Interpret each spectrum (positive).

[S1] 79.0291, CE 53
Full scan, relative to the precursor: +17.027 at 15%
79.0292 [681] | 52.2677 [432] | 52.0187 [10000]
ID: Composition C4H3N2+; not identified further. A better scan would help confirm this. (p = 0.98). It comes off at 1578 s.
Peak assignments: 52.0187 = C3H2N+ loss of HCN; 79.0292 = C4H3N2+ precursor

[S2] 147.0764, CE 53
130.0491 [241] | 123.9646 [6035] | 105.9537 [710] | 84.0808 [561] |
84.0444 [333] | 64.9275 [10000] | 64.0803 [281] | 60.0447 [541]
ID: Composition C5H11N2O3+; not identified further. Much of the strong signal is not assigned to this ion. The spectrum may be mixed. It comes off at 1578 s.

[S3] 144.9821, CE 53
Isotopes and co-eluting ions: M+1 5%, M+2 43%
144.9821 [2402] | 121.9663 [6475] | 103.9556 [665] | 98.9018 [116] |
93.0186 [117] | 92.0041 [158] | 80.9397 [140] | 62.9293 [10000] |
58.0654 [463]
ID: Likely inorganic or metal-containing ion. (p = 0.80). It comes off at 1574 s.

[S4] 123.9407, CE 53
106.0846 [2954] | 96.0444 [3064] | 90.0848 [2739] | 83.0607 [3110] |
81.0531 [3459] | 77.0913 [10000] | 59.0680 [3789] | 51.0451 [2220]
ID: Formula: undetermined. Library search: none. It comes off at 1571 s.

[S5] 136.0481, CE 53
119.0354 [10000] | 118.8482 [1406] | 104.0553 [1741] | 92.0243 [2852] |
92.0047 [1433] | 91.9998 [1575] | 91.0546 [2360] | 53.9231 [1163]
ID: Composition C4H7N3NaO+; not identified further. This ion alone may not settle the call. The spectrum may be mixed. It comes off at 1584 s.

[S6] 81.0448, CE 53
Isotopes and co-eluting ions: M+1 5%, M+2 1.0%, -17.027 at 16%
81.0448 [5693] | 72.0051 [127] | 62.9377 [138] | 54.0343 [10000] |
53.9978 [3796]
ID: Ion C4H5N2+, likely [M+H]+ of C4H4N2; structure open. (p = 0.87). It comes off at 1580 s.
Candidates for C4H4N2 [M+H]+, with the chance of each: Pyridazine, c1ccnnc1: 0.14; Pyrimidine, c1cncnc1: 0.09; Pyrazine, c1cnccn1: 0.04; none of these: 0.73
Peak assignments: 54.0343 = C3H4N+ loss of HCN; 81.0448 = C4H5N2+ precursor

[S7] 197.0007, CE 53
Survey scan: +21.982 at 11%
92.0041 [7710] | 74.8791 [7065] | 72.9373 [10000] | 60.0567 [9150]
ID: Likely inorganic or metal-containing ion. A better scan would help confirm this. (p = 0.78). It comes off at 1571 s.

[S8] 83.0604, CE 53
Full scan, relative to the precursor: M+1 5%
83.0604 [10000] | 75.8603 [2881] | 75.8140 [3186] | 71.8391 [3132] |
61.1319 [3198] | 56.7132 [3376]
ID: Best ion formula, uncertain: C4H7N2+. A better scan would help confirm this. Much of the strong signal is not assigned to this ion. It comes off at 1583 s.

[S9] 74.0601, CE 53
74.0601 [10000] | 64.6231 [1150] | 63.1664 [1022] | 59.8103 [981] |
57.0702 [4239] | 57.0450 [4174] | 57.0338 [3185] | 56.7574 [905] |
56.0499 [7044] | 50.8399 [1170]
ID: Ion C3H8NO+, likely [M+H]+ of C3H7NO; structure open. The spectrum may be mixed. It comes off at 1577 s.

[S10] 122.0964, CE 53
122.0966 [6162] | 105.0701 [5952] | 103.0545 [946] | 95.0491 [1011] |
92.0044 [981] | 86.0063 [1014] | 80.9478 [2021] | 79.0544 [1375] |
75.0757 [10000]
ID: Composition C8H12N+; not identified further. A better scan would help confirm this. The spectrum may be mixed. It comes off at 1574 s.

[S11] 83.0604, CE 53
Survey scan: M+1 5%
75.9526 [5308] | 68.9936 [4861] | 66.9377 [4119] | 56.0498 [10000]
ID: Ion C4H7N2+, likely [M+H]+ of C4H6N2; structure open. Much of the strong signal is not assigned to this ion. It comes off at 1583 s.

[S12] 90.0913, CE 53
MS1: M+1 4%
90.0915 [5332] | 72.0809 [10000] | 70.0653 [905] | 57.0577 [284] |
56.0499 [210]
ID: Likely Dimethylethanolamine, CN(C)CCO (C4H11NO, [M+H]+). Likely class: Organonitrogen compounds. (p = 0.77). It comes off at 1574 s.
Candidates for C4H11NO [M+H]+, with the chance of each: Dimethylethanolamine, CN(C)CCO: 0.77; none of these: 0.23
Peak assignments: 72.0809 = C4H10N+ loss of H2O; 90.0915 = C4H12NO+ precursor

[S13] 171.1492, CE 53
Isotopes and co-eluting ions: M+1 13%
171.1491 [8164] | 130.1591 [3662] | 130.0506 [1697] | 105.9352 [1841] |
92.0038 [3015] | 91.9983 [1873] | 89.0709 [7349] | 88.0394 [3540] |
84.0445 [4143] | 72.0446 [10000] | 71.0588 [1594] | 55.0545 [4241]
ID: [M+H]+ of C9H18N2O; best candidate, uncertain: 3-Cyclohexyl-1,1-dimethylurea, CN(C)C(=O)NC1CCCCC1. (p = 0.58). It comes off at 1584 s.
Candidates for C9H18N2O [M+H]+, with the chance of each: 3-Cyclohexyl-1,1-dimethylurea, CN(C)C(=O)NC1CCCCC1: 0.58; N,N,4,4,6-pentamethyl-5,6-dihydro-1,3-oxazin-2-amine, CC1CC(C)(C)N=C(N(C)C)O1: 0.10; none of these: 0.32
Peak assignments: 55.0545 = C4H7+; 72.0446 = C3H6NO+ loss of C6H13N; 84.0445 = C4H6NO+ loss of C5H13N; 89.0709 = C3H9N2O+ loss of C6H10; 171.1491 = C9H19N2O+ precursor

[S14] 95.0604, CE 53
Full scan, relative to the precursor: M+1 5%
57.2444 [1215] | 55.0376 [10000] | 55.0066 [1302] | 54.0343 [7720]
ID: Best ion formula, uncertain: C5H7N2+. Much of the strong signal is not assigned to this ion. It comes off at 1581 s.

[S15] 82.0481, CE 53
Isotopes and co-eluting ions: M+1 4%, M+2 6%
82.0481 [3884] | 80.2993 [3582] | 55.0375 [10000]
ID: Composition C4H5N2+; not identified further. What was isolated is the M+1 isotope of that ion. It comes off at 1574 s.

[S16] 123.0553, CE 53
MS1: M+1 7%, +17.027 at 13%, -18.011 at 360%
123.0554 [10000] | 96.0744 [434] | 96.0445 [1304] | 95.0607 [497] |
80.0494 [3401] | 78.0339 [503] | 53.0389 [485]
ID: [M+H]+ of C6H6N2O; best candidate, uncertain: Nicotinamide, NC(=O)c1cccnc1. Likely class: Pyridines and derivatives. (p = 0.63). It comes off at 1580 s.
Candidates for C6H6N2O [M+H]+, with the chance of each: Nicotinamide, NC(=O)c1cccnc1: 0.63; none of these: 0.37
Peak assignments: 53.0389 = C4H5+ loss of C2H2N2O; 78.0339 = C5H4N+ loss of CH3NO; 80.0494 = C5H6N+ loss of HNCO; 95.0607 = C5H7N2+ loss of CO; 96.0445 = C5H6NO+ loss of HCN; 123.0554 = C6H7N2O+ precursor

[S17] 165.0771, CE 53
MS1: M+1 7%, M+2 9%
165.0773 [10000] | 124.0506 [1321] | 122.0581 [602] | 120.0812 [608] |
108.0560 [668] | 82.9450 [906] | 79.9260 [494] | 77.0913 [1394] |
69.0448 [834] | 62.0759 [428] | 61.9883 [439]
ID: Composition C7H9N4O+; not identified further. A better scan would help confirm this. It comes off at 1581 s.

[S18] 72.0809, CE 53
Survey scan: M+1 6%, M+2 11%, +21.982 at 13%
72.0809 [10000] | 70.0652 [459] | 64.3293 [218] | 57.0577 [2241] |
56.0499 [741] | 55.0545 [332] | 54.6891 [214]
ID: Composition C4H10N+; not identified further. Possibly formed in the source. (p = 1.00). It comes off at 1571 s.
Peak assignments: 55.0545 = C4H7+ loss of NH3; 56.0499 = C3H6N+ loss of CH4; 72.0809 = C4H10N+ precursor

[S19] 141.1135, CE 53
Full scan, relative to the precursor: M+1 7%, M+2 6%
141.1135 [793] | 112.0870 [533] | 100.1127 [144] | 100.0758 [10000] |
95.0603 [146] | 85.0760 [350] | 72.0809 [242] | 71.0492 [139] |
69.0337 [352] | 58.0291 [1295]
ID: Composition C6H13N4+; not identified further. It comes off at 1584 s.

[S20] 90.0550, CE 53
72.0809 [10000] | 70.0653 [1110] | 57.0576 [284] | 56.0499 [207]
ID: Composition C3H8NO2+; not identified further. Much of the strong signal is not assigned to this ion. The spectrum may be mixed. It comes off at 1577 s.

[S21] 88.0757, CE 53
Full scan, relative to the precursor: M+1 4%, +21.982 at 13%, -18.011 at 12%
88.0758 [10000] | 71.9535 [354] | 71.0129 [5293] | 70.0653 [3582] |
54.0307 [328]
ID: Ion C4H10NO+, likely [M+H]+ of C4H9NO; structure open. It comes off at 1581 s.

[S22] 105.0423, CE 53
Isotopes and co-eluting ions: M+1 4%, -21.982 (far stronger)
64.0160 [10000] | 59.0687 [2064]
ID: Best ion formula, uncertain: C4H6N2Na+. (p = 0.65). It comes off at 1583 s.
Peak assignments: 64.0160 = C2H3NNa+ loss of C2H3N

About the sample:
Organism: Mus musculus
Acquired on: Thermo Q Exactive Orbitrap
Preparation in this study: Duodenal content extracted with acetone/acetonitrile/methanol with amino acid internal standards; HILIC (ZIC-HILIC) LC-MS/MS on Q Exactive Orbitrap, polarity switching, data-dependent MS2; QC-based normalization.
Sample metadata: time: 4 h after injection; treatment: vehicle (saline); material: duodenum intestinal content; treatment group: Vehicle; chromatography: HILIC; Merck SeQuant ZIC-HILIC (150 x 2.1 mm, 5 µm)
Data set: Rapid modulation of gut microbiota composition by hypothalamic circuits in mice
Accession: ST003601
